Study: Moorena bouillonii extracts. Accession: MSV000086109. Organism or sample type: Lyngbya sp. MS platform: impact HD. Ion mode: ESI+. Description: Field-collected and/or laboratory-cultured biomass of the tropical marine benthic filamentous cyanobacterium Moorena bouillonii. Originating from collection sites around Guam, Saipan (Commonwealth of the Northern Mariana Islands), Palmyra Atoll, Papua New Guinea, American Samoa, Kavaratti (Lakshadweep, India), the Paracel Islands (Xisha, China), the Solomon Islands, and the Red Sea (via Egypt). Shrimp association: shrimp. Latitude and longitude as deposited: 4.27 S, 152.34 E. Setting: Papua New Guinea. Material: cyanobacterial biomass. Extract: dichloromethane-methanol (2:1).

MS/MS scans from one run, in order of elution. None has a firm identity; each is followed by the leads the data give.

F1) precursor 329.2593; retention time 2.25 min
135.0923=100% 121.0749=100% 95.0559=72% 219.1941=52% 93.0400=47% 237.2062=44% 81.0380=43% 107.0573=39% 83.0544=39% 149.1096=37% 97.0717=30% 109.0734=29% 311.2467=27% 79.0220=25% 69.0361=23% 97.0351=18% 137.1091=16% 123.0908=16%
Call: [M+H]+ of C21H32N2O; probably Stanozolol, CC12Cc3c[nH]nc3CC1CCC1C2CCC2(C)C1CCC2(C)O or a near isomer. Much of the strong signal is not assigned to this ion.

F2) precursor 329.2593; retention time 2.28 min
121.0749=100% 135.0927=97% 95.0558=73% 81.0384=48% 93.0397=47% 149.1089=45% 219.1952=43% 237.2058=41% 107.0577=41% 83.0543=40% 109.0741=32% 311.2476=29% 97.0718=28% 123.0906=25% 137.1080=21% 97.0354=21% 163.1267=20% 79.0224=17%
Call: Tentative composition C21H33N2O+. Much of the strong signal is not assigned to this ion.

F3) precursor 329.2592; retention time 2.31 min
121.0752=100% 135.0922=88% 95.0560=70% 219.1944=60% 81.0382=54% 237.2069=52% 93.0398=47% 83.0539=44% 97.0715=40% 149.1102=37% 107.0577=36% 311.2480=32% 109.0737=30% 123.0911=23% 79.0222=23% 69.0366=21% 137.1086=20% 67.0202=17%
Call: [M+H]+ of C21H32N2O; probably Stanozolol, CC12Cc3c[nH]nc3CC1CCC1C2CCC2(C)C1CCC2(C)O or a near isomer. Much of the strong signal is not assigned to this ion.

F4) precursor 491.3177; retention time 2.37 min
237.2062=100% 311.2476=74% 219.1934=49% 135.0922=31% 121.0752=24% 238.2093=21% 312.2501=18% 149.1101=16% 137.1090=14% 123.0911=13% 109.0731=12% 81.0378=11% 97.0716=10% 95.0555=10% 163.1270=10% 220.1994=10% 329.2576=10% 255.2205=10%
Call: Low-mass fragments fit 135.0922 C8H11N2+, 123.0911 C7H11N2+. Formula: undetermined. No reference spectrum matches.

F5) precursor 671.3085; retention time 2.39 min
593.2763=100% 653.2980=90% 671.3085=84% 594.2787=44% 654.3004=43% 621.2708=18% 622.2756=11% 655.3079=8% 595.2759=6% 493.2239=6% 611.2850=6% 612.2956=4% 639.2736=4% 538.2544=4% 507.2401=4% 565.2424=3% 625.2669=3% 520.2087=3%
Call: Tentative composition C37H43N4O8+.
Peak formulas, by exact mass: 671.3085 C37H43N4O8+ precursor | 653.2980 C37H41N4O7+ | 621.2708 C36H37N4O6+ | 611.2850 C35H39N4O6+ | 595.2759 C31H39N4O8+ | 593.2763 C35H37N4O5+

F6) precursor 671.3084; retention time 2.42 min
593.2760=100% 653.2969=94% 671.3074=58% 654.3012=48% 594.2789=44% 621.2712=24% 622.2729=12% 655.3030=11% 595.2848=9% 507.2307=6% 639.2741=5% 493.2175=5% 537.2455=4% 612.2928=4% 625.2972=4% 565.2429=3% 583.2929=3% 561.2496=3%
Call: Tentative composition C37H43N4O8+.
Peak formulas, by exact mass: 671.3074 C37H43N4O8+ precursor | 653.2969 C37H41N4O7+ | 621.2712 C36H37N4O6+ | 593.2760 C35H37N4O5+

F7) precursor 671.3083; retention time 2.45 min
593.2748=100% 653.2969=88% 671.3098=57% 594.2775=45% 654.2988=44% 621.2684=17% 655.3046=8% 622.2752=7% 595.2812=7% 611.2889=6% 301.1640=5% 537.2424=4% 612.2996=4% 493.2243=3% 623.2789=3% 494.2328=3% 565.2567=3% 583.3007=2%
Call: Tentative composition C37H43N4O8+.
Peak formulas, by exact mass: 671.3098 C37H43N4O8+ precursor | 653.2969 C37H41N4O7+ | 621.2684 C36H37N4O6+ | 593.2748 C35H37N4O5+ | 301.1640 C15H25O6+

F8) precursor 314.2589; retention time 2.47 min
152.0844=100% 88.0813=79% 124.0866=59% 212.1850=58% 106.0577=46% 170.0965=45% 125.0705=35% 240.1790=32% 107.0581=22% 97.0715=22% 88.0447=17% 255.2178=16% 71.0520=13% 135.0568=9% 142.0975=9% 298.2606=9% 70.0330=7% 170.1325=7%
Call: Low-mass fragments fit 170.0965 C12H12N+, 124.0866 C6H10N3+. Formula: undetermined. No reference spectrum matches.

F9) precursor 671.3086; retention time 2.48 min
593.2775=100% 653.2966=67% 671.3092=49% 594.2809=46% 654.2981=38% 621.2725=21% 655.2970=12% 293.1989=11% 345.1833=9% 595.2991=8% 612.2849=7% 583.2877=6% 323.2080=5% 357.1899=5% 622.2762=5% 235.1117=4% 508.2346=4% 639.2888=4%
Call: Tentative composition C37H43N4O8+.

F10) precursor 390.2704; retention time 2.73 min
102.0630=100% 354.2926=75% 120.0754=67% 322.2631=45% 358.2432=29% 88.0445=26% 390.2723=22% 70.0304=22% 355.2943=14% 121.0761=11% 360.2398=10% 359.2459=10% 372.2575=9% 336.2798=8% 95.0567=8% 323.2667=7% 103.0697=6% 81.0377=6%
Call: Losses from the precursor: CH4O to 358.2432, HCl to 354.2926. Formula: undetermined. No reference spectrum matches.

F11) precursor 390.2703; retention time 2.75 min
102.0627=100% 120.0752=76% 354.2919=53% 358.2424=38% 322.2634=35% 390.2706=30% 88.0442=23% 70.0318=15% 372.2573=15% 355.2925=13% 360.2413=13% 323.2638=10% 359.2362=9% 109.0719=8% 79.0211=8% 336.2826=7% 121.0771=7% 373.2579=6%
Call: Losses from the precursor: CH4O to 358.2424, HCl to 354.2919. Formula: undetermined. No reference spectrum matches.

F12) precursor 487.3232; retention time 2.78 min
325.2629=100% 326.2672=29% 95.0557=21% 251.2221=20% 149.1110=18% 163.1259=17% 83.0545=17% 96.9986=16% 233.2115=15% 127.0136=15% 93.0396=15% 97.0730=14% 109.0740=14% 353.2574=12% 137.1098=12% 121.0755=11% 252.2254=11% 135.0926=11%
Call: Low-mass fragments fit 121.0755 C7H9N2+. Formula: undetermined. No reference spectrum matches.

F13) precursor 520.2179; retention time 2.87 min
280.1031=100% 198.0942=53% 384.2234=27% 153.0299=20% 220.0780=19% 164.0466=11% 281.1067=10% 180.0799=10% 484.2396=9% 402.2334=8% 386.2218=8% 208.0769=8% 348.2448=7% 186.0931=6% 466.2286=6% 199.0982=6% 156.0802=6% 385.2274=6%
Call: Low-mass fragments fit 156.0802 C11H10N+, 153.0299 C6H5N2O3+. Formula: undetermined. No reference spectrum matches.

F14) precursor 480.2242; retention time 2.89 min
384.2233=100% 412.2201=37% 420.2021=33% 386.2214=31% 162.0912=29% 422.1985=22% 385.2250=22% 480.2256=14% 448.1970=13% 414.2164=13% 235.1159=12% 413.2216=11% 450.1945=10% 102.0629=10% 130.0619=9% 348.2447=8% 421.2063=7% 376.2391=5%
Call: Losses from the precursor: CH4O to 448.1970, C2H4O2 to 420.2021. Formula: undetermined. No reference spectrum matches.

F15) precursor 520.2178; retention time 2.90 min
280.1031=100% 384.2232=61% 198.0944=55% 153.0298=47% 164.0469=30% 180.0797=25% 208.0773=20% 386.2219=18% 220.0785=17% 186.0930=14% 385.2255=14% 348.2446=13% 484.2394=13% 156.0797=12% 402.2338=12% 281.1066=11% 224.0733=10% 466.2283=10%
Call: Losses from the precursor: HCl to 484.2394. Low-mass fragments fit 153.0298 C6H5N2O3+. Formula: undetermined. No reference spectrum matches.

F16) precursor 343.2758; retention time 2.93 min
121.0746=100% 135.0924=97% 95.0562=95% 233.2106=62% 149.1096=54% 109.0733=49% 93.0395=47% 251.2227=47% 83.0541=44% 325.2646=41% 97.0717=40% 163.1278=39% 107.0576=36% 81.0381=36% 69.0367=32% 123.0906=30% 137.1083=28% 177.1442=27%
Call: Losses from the precursor: H2O to 325.2646. Formula: undetermined. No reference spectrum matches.

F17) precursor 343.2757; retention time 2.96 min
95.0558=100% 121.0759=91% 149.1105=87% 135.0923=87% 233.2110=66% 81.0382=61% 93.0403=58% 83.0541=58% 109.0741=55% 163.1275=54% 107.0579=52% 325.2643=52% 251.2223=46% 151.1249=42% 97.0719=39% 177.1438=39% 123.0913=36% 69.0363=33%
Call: Losses from the precursor: H2O to 325.2643. Low-mass fragments fit 123.0913 C7H11N2+, 121.0759 C7H9N2+. Formula: undetermined. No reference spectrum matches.

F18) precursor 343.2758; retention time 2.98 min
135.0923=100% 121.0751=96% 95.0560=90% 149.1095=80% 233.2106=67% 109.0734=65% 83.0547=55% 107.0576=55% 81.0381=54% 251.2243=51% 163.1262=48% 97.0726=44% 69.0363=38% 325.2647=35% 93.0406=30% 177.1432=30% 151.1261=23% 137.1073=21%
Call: Losses from the precursor: H2O to 325.2647. Low-mass fragments fit 137.1073 C8H13N2+, 135.0923 C8H11N2+. Formula: undetermined. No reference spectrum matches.

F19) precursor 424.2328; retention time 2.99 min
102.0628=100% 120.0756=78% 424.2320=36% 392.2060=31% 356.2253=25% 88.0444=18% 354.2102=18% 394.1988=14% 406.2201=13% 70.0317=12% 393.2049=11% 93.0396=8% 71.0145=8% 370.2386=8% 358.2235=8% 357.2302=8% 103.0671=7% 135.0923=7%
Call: Losses from the precursor: CH4O to 392.2060. Low-mass fragments fit 135.0923 C8H11N2+. Formula: undetermined. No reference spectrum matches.

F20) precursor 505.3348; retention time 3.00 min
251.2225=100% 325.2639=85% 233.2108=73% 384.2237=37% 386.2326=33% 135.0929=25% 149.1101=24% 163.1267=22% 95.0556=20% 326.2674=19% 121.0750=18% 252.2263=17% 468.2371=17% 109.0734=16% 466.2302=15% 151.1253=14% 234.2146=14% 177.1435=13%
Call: Formula: undetermined. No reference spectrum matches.

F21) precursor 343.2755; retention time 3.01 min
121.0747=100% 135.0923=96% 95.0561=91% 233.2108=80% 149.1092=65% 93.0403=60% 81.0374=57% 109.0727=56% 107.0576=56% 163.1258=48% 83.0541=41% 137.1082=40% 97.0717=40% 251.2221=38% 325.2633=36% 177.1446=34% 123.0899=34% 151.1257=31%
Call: Losses from the precursor: H2O to 325.2633. Low-mass fragments fit 135.0923 C8H11N2+. Formula: undetermined. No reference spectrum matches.

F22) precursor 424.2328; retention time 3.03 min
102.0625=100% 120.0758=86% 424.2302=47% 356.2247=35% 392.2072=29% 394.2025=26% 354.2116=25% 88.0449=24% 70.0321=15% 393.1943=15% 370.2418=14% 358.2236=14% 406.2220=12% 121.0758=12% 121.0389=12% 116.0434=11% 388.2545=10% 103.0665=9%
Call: Losses from the precursor: H2O to 406.2220. Low-mass fragments fit 121.0758 C7H9N2+. Formula: undetermined. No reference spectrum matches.

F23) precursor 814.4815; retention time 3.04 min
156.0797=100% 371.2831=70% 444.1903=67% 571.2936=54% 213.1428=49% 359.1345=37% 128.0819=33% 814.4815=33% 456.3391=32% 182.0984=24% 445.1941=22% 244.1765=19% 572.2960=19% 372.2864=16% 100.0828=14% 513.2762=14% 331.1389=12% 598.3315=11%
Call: Low-mass fragments fit 128.0819 C5H10N3O+. Formula: undetermined. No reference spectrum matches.

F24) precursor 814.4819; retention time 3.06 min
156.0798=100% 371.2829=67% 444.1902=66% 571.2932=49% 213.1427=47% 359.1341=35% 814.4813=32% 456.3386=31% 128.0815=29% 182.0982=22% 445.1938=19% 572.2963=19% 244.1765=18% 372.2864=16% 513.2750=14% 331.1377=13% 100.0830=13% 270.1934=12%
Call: Low-mass fragments fit 128.0815 C5H10N3O+. Formula: undetermined. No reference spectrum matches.

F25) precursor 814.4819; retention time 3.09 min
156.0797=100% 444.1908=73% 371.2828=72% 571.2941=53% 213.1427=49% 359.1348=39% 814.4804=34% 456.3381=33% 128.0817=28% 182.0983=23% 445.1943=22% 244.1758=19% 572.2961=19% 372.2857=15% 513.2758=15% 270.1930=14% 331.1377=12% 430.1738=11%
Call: Low-mass fragments fit 128.0817 C5H10N3O+. Formula: undetermined. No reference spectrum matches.
